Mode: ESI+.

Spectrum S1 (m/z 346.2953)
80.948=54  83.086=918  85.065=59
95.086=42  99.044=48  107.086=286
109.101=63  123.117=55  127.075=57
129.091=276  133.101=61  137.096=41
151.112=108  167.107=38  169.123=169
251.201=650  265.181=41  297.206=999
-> C19H40NO4+; most likely C19H36O4 as [M+NH4]+. No structure assigned. Elutes at 498 s.
Peaks:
  m/z 251.201 C16H27O2+
  m/z 169.123 C10H17O2+
  m/z 151.112 C10H15O+
  m/z 137.096 C9H13O+
  m/z 133.101 C10H13+
  m/z 129.091 C7H13O2+
  m/z 127.075 C7H11O2+
  m/z 123.117 C9H15+
  m/z 109.101 C8H13+
  m/z 107.086 C8H11+
  m/z 99.044 C5H7O2+
  m/z 95.086 C7H11+
  m/z 85.065 C5H9O+
  m/z 83.086 C6H11+

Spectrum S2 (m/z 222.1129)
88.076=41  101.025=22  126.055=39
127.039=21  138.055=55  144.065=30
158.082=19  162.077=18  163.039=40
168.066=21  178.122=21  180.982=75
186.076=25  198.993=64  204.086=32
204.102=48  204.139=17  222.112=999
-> The ion is C12H16NO3+. A better scan would help confirm this. Elutes at 42 s.
Peaks:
  m/z 222.112 C12H16NO3+ precursor
  m/z 204.102 C12H14NO2+
  m/z 178.122 C11H16NO+
  m/z 168.066 C8H10NO3+
  m/z 163.039 C9H7O3+
  m/z 158.082 C7H12NO3+
  m/z 144.065 C6H10NO3+
  m/z 138.055 C7H8NO2+
  m/z 127.039 C6H7O3+
  m/z 126.055 C6H8NO2+
  m/z 88.076 C4H10NO+

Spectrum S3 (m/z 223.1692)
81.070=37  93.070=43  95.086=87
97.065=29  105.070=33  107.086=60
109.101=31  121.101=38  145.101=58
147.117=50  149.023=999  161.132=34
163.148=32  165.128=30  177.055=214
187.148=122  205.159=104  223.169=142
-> The ion is C14H23O2+. Much of the strong signal is not assigned to this ion. Elutes at 559 s.

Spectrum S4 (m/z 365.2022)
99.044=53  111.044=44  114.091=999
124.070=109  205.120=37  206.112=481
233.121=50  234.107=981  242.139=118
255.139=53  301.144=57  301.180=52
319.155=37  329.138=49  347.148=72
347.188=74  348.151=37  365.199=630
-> Small ions: 114.091 C6H12NO+, 99.044 C5H7O2+. Elutes at 371 s.

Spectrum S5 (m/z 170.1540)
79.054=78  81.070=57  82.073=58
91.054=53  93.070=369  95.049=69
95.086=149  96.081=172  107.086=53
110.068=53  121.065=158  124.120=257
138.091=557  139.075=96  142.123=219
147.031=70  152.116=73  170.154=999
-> Tentative composition C10H20NO+. May be an in-source fragment. Elutes at 297 s.

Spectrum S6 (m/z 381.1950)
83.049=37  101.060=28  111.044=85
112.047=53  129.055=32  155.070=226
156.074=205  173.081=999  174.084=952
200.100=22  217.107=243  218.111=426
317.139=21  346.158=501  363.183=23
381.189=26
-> The ion is C16H30NO9+. What was isolated is the M+1 isotope of that ion. Elutes at 345 s.

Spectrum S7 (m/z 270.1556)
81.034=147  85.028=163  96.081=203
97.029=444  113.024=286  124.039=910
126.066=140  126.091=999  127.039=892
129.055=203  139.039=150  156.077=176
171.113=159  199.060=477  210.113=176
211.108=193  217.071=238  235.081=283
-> Small ions: 171.113 C8H15N2O2+, 156.077 C6H10N3O2+, 126.066 C5H8N3O+. Elutes at 41 s.

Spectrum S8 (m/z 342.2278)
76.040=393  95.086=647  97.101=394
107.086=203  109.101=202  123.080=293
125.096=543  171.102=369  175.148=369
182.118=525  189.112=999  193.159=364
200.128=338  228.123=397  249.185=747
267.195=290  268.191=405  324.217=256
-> Tentatively the lipid FA 16:2;O2 amide of glycine (C18H31NO5, [M+H]+). Elutes at 503 s.
Peaks:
  m/z 324.217 C18H30NO4+
  m/z 268.191 C15H26NO3+
  m/z 267.195 C16H27O3+
  m/z 249.185 C16H25O2+
  m/z 228.123 C11H18NO4+
  m/z 200.128 C10H18NO3+
  m/z 193.159 C13H21O+
  m/z 189.112 C9H17O4+
  m/z 182.118 C10H16NO2+
  m/z 175.148 C13H19+
  m/z 171.102 C9H15O3+
  m/z 125.096 C8H13O+
  m/z 123.080 C8H11O+
  m/z 109.101 C8H13+
  m/z 107.086 C8H11+
  m/z 97.101 C7H13+
  m/z 95.086 C7H11+
  m/z 76.040 C2H6NO2+

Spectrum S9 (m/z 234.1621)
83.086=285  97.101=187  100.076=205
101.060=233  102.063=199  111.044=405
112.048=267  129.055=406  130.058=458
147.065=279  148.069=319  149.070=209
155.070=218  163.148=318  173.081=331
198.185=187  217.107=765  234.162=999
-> Tentative composition C12H25ClNO+. A better scan would help confirm this. Much of the strong signal is not assigned to this ion. Elutes at 592 s.

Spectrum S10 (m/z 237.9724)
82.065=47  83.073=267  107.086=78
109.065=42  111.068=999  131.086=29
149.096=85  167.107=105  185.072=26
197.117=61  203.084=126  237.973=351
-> Unassigned. Elutes at 304 s.

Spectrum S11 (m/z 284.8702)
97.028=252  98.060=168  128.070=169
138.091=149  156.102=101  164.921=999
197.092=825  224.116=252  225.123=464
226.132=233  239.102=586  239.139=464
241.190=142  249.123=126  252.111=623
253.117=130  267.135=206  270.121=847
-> No confident match or formula. Elutes at 40 s.

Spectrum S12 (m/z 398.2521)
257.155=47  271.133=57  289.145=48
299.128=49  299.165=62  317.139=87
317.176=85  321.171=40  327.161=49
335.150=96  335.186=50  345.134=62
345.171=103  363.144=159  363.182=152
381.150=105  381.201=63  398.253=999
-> The ion is C19H37NNaO6+. Another ion of the same compound would help confirm this. Elutes at 380 s.

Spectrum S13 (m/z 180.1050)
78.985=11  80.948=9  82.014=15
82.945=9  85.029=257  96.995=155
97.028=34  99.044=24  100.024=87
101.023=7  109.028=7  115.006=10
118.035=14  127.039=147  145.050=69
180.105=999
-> Unassigned. Elutes at 37 s.

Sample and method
Source given for the study: environmental samples
MS platform: Q Exactive
Study design: Environmental dissolved organic matter (DOM) samples were collected from coral reefs in Mo'orea, Polynesia in 2021, apparently in a diel sampling design.
Material: reef water dissolved organic matter
Setting: coral reef
Project: Moorea2021 Diel PearlJam Recharge
Accession: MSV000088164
